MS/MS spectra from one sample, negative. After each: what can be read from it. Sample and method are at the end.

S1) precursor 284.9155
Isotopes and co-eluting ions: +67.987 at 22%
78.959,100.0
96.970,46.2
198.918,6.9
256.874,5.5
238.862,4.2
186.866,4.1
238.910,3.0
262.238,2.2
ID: Likely inorganic or metal-containing ion. Confidence 0.80. tR 83 s. CE 60.

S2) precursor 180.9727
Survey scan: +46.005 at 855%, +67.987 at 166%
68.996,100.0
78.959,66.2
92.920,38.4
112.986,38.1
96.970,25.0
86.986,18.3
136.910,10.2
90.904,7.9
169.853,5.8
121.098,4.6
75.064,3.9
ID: Likely inorganic or metal-containing ion. Confidence 0.80. tR 80 s. CE 60.

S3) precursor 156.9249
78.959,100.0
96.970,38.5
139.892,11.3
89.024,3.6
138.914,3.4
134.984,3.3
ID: Likely inorganic or metal-containing ion. Confidence 0.80. tR 73 s. CE 60.

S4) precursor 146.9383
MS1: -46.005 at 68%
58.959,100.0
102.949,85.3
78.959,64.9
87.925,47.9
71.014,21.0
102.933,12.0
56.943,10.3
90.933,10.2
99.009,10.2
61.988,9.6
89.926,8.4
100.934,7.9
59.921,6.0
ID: Likely inorganic or metal-containing ion. Confidence 0.80. tR 79 s. CE 60.

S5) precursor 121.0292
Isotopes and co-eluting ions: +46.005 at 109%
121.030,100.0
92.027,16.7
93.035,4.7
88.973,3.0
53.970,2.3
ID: Tentatively 4-hydroxybenzaldehyde, O=Cc1ccc(O)cc1 or a related isomer (C7H6O2, [M-H]-). Confidence 0.52. tR 82 s. CE 60.
Candidates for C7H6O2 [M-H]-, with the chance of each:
0.41 4-hydroxybenzaldehyde, O=Cc1ccc(O)cc1
0.17 3-Hydroxybenzaldehyde, O=Cc1cccc(O)c1
0.09 2-Hydroxybenzaldehyde, O=Cc1ccccc1O
0.33 none of these
Assigned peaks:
92.027: C6H4O-•
93.035: C6H5O-
121.030: precursor

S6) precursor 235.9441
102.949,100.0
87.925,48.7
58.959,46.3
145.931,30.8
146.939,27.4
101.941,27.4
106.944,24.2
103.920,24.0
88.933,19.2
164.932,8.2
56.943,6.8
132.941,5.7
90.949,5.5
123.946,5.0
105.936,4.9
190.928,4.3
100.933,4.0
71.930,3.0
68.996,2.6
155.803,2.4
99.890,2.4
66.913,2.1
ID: Likely inorganic or metal-containing ion. Confidence 0.65. The spectrum may be mixed. tR 77 s. CE 60.

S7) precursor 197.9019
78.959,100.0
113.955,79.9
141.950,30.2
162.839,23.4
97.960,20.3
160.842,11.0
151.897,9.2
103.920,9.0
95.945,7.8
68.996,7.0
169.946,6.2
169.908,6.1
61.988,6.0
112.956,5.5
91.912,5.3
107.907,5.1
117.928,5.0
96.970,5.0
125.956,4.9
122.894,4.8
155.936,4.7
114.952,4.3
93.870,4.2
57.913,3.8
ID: Likely inorganic or metal-containing ion. Confidence 0.80. The spectrum may be mixed. tR 86 s. CE 60.

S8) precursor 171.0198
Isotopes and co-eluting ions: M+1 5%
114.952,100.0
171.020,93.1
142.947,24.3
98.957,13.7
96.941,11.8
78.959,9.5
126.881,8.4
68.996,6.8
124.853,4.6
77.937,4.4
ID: Composition C9H3N2O2-; not identified further. Possibly formed in the source. Some main peaks are unassigned, so the spectrum may be mixed. tR 73 s. CE 60.

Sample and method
MS platform: Thermo Q Exactive Orbitrap
Method: negative mode
Material: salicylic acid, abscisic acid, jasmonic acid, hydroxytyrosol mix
Run type: standard
Sample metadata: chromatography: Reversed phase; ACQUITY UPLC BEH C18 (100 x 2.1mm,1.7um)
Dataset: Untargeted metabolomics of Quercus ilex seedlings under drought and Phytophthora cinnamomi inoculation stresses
